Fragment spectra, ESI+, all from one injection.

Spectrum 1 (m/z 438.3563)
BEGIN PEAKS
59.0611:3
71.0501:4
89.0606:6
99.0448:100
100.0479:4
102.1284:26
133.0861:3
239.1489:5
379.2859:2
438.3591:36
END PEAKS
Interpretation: [M]+ of C26H48NO4; a weak lead is CCCCCC=CCC=CCCCCCCCC(=O)OC(CC[N+](C)(C)C)CC(=O)O or something close to it. It comes off at 3.6 min.
Peak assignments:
  71.0501 C4H7O+
  99.0448 C5H7O2+
  102.1284 C6H16N+
  438.3591 precursor
Ranked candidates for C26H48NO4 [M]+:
  54% CCCCCC=CCC=CCCCCCCCC(=O)OC(CC[N+](C)(C)C)CC(=O)O
  46% not listed

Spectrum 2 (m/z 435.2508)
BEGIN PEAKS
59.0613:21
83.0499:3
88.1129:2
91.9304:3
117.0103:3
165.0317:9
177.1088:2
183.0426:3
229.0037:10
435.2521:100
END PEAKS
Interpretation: Fragments with one fitting formula: 88.1129 C5H14N+, 59.0613 C2H7N2+. Formula: undetermined. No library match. It comes off at 3.6 min.

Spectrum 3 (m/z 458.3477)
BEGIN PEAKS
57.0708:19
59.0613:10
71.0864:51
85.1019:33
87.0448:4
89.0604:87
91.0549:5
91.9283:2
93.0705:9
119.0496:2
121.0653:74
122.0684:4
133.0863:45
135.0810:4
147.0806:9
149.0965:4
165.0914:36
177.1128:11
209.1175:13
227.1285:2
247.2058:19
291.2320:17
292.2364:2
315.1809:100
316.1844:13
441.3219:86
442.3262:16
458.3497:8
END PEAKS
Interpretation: [M+NH4]+ of C25H44O6; a weak lead is CCCCCCCCCc1ccc(OCCOCCOCCOCCOCCO)cc1 or something close to it. Likely class: Benzene and substituted derivatives. It comes off at 3.6 min.
Peak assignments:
  57.0708 C4H9+
  71.0864 C5H11+
  85.1019 C6H13+
  87.0448 C4H7O2+
  91.0549 C7H7+
  93.0705 C7H9+
  121.0653 C8H9O+
  147.0806 C10H11O+
  165.0914 C10H13O2+
  209.1175 C12H17O3+
  247.2058 C17H27O+
  315.1809 C16H27O6+
  441.3219 C25H45O6+ (loss of NH3)
  458.3497 precursor
Ranked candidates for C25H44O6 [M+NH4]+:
  28% CCCCCCC(C)(C)c1ccc(OCCOCCOCCOCCOCCO)cc1
  14% CCCCCCCCCc1ccc(OCCOCCOCCOCCOCCO)cc1
  58% not listed

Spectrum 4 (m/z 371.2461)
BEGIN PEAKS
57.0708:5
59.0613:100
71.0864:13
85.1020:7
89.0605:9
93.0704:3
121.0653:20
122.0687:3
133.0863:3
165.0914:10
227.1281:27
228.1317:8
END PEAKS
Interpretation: Fragments with one fitting formula: 89.0605 C4H9O2+, 85.1020 C6H13+, 71.0864 C5H11+, 59.0613 C2H7N2+. Formula: undetermined. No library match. It comes off at 3.6 min.

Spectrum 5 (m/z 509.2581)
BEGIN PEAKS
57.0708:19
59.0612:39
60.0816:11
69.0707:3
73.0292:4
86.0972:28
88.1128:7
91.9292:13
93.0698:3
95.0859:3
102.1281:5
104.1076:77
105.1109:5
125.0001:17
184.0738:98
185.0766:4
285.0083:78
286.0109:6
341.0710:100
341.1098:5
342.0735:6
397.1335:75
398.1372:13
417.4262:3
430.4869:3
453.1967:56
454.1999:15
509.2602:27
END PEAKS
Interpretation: Losses from the precursor: C4H8 to 453.1967. Fragments with one fitting formula: 104.1076 C5H14NO+, 102.1281 C6H16N+, 88.1128 C5H14N+, 86.0972 C5H12N+, 60.0816 C3H10N+, 59.0612 C2H7N2+, 57.0708 C4H9+. Possible markers: 104.1076 (choline). Formula: undetermined. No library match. It comes off at 3.6 min.

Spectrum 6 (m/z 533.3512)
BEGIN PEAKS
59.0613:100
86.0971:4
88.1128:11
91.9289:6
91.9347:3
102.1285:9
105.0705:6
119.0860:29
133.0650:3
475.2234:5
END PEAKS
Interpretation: Ion formula probably C30H50N2O4P+. Another ion of the same compound would help confirm this. It comes off at 3.6 min.
Peak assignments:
  59.0613 C2H7N2+
  86.0971 C5H12N+
  88.1128 C5H14N+
  102.1285 C6H16N+
  105.0705 C8H9+
  119.0860 C9H11+

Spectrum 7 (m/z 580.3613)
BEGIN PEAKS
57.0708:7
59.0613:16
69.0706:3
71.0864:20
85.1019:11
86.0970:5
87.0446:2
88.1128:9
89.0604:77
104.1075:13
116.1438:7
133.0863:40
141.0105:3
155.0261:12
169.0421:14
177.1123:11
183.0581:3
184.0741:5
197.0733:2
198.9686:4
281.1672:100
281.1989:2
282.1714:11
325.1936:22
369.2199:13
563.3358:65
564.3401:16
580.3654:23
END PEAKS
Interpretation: Ion formula probably C29H55ClNO8+. It comes off at 3.6 min.
Peak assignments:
  57.0708 C4H9+
  71.0864 C5H11+
  85.1019 C6H13+
  155.0261 C8H8ClO+
  169.0421 C9H10ClO+
  184.0741 C6H15ClNO3+
  281.1672 C17H26ClO+
  563.3358 C29H52ClO8+ (loss of NH3)
  580.3654 precursor
Ranked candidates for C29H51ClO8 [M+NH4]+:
  18% CCCCCCCCCc1ccc(OCCOCCOCCOCCOCCOCCOCCO)c(Cl)c1 (in silico)
  82% not listed

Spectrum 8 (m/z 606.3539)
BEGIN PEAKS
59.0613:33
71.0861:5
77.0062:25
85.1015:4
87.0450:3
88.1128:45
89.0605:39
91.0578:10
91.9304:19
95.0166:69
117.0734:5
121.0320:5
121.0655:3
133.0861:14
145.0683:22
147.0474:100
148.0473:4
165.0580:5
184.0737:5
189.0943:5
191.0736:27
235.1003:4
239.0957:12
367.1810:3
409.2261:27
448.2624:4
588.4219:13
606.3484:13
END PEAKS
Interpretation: Ion formula probably C30H48N5O8+. The call may need more than this one scan. It comes off at 3.6 min.

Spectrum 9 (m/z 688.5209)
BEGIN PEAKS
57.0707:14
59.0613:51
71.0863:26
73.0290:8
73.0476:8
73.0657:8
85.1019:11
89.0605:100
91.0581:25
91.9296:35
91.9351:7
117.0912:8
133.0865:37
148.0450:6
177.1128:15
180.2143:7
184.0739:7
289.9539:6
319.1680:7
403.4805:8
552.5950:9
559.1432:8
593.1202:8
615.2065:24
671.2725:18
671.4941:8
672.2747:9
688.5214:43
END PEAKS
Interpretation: Likely formula C34H70O12 ([M+NH4]+, ion C34H74NO12+). Likely class: Organooxygen compounds. It comes off at 3.6 min.
Peak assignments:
  57.0707 C4H9+
  71.0863 C5H11+
  73.0290 C3H5O2+
  73.0657 C4H9O+
  85.1019 C6H13+
  89.0605 C4H9O2+
  117.0912 C6H13O2+
  133.0865 C6H13O3+
  177.1128 C8H17O4+
  671.4941 C34H71O12+ (loss of NH3)
  688.5214 precursor
Ranked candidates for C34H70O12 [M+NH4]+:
  39% CCCCCCCCCCCCOCCOCCOCCOCCOCCOCCOCCOCCOCCOCCOCCO
  11% CCCCCCCOCCOCCOCCOCCOCCOCCOCCOCCOCCOCCOCCOCCCCC
  4% CCCCCCOCCOCCOCCOCCOCCOCCOCCOCCOCCOCCOCCOCCCCCC
  46% not listed

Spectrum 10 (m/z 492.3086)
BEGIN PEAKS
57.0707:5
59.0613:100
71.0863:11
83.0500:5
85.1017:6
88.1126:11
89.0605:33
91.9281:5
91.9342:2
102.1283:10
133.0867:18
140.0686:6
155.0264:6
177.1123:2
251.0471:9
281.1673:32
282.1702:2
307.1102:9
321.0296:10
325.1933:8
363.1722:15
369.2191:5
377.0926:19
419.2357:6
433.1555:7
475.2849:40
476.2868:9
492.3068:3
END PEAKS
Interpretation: Ion formula probably C25H47ClNO6+. Much of the strong signal is not assigned to this ion. It comes off at 3.6 min.

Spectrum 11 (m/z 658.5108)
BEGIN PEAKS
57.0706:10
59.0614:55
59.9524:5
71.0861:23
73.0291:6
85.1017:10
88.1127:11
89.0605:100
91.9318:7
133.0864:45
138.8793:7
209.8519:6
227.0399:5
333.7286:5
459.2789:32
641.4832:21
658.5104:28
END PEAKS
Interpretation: Likely formula C33H68O11 ([M+NH4]+, ion C33H72NO11+). Likely class: Organooxygen compounds. A better scan would help confirm this. It comes off at 3.7 min.
Peak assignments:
  57.0706 C4H9+
  71.0861 C5H11+
  73.0291 C3H5O2+
  85.1017 C6H13+
  89.0605 C4H9O2+
  133.0864 C6H13O3+
  227.0399 C6H11O9+
  641.4832 C33H69O11+ (loss of NH3)
  658.5104 precursor
Ranked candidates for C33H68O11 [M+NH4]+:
  47% C13-Alcohol-10-ethoxylate, CCCCCCCCCCCCCOCCOCCOCCOCCOCCOCCOCCOCCOCCOCCO
  5% CC(C)CCCCCCCCCCOCCOCCOCCOCCOCCOCCOCCOCCOCCOCCO
  48% not listed

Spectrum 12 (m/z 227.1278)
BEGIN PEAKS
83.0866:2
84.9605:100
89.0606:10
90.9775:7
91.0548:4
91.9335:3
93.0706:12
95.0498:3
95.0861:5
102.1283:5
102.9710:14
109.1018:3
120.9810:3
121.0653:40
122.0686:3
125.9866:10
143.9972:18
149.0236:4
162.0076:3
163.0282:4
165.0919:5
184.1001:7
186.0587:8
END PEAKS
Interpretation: Ion formula probably C12H19O4+. May be an in-source fragment. Much of the strong signal is not assigned to this ion. It comes off at 3.7 min.

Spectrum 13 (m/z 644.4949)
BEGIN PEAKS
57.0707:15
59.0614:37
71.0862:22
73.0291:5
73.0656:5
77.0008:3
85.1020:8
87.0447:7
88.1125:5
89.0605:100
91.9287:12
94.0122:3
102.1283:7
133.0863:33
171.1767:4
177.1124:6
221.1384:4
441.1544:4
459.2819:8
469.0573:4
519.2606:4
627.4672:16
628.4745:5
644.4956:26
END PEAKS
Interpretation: [M+NH4]+ of C32H66O11; a weak lead is CCCCCCCCCCCCOCCOCCOCCOCCOCCOCCOCCOCCOCCOCCO or something close to it. Likely class: Organooxygen compounds. It comes off at 3.7 min.
Peak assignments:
  57.0707 C4H9+
  71.0862 C5H11+
  73.0291 C3H5O2+
  73.0656 C4H9O+
  85.1020 C6H13+
  87.0447 C4H7O2+
  89.0605 C4H9O2+
  133.0863 C6H13O3+
  177.1124 C8H17O4+
  459.2819 C20H43O11+
  627.4672 C32H67O11+ (loss of NH3)
  644.4956 precursor
Ranked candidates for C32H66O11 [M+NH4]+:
  63% CCCCCCCCCCCCOCCOCCOCCOCCOCCOCCOCCOCCOCCOCCO
  37% not listed

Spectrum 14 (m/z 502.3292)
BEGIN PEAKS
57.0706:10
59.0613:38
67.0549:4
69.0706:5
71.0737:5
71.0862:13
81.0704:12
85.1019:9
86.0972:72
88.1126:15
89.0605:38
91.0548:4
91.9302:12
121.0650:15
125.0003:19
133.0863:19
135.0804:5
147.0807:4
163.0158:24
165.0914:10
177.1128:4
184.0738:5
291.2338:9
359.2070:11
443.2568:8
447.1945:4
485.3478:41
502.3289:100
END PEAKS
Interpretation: Ion formula probably C26H49NO6P+. It comes off at 3.7 min.
Peak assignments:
  57.0706 C4H9+
  67.0549 C5H7+
  69.0706 C5H9+
  71.0862 C5H11+
  81.0704 C6H9+
  85.1019 C6H13+
  86.0972 C5H12N+
  88.1126 C5H14N+
  91.0548 C7H7+
  121.0650 C8H9O+
  125.0003 C2H6O4P+
  135.0804 C9H11O+
  147.0807 C10H11O+
  163.0158 C5H8O4P+
  165.0914 C10H13O2+
  184.0738 C5H15NO4P+
  291.2338 C19H31O2+
  443.2568 C23H40O6P+ (loss of C3H9N)
  502.3289 precursor

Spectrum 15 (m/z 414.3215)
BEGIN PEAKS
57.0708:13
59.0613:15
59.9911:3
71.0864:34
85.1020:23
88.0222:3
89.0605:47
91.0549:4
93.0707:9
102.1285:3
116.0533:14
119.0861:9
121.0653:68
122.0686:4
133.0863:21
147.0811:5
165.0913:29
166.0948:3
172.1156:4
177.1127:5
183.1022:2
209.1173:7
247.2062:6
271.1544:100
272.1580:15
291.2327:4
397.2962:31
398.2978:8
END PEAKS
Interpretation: Likely formula C23H40O5 ([M+NH4]+, ion C23H44NO5+). It comes off at 3.7 min.
Peak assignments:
  57.0708 C4H9+
  71.0864 C5H11+
  85.1020 C6H13+
  91.0549 C7H7+
  93.0707 C7H9+
  119.0861 C9H11+
  121.0653 C8H9O+
  147.0811 C10H11O+
  165.0913 C10H13O2+
  209.1173 C12H17O3+
  271.1544 C14H23O5+
  397.2962 C23H41O5+ (loss of NH3)
Ranked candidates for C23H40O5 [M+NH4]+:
  30% CCCCCCC(C)(C)c1ccc(OCCOCCOCCOCCO)cc1
  70% not listed

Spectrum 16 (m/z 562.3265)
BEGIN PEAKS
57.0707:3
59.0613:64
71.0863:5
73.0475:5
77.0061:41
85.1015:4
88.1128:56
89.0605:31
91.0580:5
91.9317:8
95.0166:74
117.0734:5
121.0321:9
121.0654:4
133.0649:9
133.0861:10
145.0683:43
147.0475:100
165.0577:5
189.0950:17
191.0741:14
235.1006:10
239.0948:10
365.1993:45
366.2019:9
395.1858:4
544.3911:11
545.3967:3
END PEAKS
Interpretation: Fragments with one fitting formula: 89.0605 C4H9O2+, 88.1128 C5H14N+, 59.0613 C2H7N2+. Possible markers: 89.0605 (polyethylene glycol unit). Formula: undetermined. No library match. It comes off at 3.7 min.

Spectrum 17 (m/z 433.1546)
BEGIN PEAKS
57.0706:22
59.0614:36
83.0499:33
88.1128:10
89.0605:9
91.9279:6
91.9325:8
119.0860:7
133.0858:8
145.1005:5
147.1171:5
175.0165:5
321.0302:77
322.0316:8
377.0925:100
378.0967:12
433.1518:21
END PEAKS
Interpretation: Losses from the precursor: C4H8 to 377.0925. Fragments with one fitting formula: 147.1171 C11H15+, 119.0860 C9H11+, 89.0605 C4H9O2+, 88.1128 C5H14N+, 59.0614 C2H7N2+, 57.0706 C4H9+. Ranked ion formulas (unconfirmed): C28H21N2O3+ (75% of fragment height). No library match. It comes off at 3.7 min.

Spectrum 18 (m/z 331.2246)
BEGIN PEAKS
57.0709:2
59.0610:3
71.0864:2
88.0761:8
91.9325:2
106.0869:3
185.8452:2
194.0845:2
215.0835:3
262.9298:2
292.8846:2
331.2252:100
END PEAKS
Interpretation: Fragments with one fitting formula: 106.0869 C4H12NO2+, 88.0761 C4H10NO+, 71.0864 C5H11+, 59.0610 C2H7N2+, 57.0709 C4H9+. Formula: undetermined. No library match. It comes off at 3.7 min.

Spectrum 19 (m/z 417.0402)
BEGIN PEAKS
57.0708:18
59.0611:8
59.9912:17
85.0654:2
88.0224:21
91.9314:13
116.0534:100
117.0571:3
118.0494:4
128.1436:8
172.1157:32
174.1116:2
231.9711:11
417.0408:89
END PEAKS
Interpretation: Fragments with one fitting formula: 128.1436 C8H18N+, 59.0611 C2H7N2+, 57.0708 C4H9+. Ranked ion formulas (unconfirmed): C13H18N2NaO8S2+ (89% of fragment height). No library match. It comes off at 3.7 min.

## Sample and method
Acquired on: Q-Exactive
Study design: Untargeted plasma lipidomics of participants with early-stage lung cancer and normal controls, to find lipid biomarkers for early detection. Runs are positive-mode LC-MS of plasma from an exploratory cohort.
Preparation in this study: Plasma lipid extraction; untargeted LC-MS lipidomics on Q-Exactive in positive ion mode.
Run type: pooled QC
Data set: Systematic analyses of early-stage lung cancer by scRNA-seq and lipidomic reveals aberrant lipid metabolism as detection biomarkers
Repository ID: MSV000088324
